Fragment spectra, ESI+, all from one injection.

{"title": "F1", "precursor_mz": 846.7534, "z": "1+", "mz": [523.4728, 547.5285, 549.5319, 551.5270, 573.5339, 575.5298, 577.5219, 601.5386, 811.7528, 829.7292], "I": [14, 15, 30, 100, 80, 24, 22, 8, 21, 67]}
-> Tentative composition C53H100NO6+. This scan alone may not settle the call. (p = 0.74). tR 27.5 min.
Peaks: 523.4728: C33H63O4+; 575.5298: C37H69NO3+•; 577.5219: C37H69O4+; 601.5386: C36H73O6+; 829.7292: C53H97O6+

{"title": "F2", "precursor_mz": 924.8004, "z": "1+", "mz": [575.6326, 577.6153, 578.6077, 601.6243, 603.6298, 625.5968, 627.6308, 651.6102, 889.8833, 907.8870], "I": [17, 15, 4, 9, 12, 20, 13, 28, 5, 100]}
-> Tentative composition C59H106NO6+. This scan alone may not settle the call. tR 27.5 min.

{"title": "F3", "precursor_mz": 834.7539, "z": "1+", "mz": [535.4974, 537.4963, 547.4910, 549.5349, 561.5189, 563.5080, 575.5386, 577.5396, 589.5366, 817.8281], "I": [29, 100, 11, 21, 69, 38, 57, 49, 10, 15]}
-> Tentative composition C52H100NO6+. tR 27.6 min.

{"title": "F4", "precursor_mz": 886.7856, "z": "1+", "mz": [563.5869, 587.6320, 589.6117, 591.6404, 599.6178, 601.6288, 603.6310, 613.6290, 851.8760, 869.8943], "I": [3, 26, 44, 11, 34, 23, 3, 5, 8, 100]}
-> Tentative composition C56H104NO6+. This scan alone may not settle the call. tR 27.6 min.

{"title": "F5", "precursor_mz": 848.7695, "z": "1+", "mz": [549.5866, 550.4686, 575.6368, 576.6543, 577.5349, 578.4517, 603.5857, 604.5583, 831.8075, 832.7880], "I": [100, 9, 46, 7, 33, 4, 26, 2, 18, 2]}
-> Composition C53H102NO6+; not identified further. This scan alone may not settle the call. (p = 0.90). tR 27.6 min.

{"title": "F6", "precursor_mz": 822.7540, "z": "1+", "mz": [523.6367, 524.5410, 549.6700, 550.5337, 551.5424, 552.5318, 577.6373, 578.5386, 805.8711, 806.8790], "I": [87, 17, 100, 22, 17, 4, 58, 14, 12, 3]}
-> Tentative composition C51H100NO6+. This scan alone may not settle the call. tR 27.7 min.

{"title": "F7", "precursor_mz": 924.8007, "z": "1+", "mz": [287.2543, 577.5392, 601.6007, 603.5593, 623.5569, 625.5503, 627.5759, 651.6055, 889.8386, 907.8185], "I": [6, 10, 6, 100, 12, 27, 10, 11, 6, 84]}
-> Composition C59H106NO6+; not identified further. This scan alone may not settle the call. tR 27.7 min.

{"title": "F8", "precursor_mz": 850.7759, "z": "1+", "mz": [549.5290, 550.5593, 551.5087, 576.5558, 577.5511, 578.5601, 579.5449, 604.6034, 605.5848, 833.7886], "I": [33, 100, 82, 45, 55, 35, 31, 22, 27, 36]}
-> Tentative composition C53H102NO6+. The selected precursor is its M+2 isotope peak. tR 27.7 min.

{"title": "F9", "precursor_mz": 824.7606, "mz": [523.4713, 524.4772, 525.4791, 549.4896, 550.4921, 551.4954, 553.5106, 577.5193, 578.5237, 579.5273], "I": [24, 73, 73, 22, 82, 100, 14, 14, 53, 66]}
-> Tentative composition C51H100NO6+. The selected precursor is its M+2 isotope peak. tR 27.7 min.

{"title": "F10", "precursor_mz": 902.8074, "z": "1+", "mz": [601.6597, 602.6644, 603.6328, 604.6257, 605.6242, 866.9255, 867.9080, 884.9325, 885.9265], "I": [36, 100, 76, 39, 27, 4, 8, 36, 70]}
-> Composition C57H106NO6+; not identified further. The selected precursor is its M+2 isotope peak. tR 27.7 min.

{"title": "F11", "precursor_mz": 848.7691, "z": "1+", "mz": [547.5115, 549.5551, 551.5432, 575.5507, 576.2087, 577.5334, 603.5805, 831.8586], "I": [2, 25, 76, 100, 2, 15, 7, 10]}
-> Composition C53H102NO6+; not identified further. This scan alone may not settle the call. tR 27.8 min.

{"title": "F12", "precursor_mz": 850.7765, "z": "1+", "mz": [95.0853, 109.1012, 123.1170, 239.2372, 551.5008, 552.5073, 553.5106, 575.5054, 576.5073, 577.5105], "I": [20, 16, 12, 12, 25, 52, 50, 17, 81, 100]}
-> Composition C53H102NO6+; not identified further. The selected precursor is its M+2 isotope peak. tR 27.8 min.

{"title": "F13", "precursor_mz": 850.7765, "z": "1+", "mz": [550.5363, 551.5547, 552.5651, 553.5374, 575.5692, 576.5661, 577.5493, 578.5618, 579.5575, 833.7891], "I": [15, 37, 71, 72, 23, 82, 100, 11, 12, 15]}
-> Composition C53H102NO6+; not identified further. The selected precursor is its M+2 isotope peak. tR 27.8 min.

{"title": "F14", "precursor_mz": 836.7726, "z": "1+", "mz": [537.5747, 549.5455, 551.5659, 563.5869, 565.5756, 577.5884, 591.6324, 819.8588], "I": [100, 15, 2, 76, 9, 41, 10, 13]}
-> Tentative composition C52H102NO6+. This scan alone may not settle the call. tR 27.9 min.

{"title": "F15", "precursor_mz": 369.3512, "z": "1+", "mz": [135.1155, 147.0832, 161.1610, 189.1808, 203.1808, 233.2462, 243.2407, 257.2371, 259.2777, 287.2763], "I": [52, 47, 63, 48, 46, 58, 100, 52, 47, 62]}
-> Tentative composition C27H45+. This scan alone may not settle the call. Some main peaks are unassigned, so the spectrum may be mixed. tR 27.9 min.

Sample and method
MS platform: LTQ Velos ETD
Sample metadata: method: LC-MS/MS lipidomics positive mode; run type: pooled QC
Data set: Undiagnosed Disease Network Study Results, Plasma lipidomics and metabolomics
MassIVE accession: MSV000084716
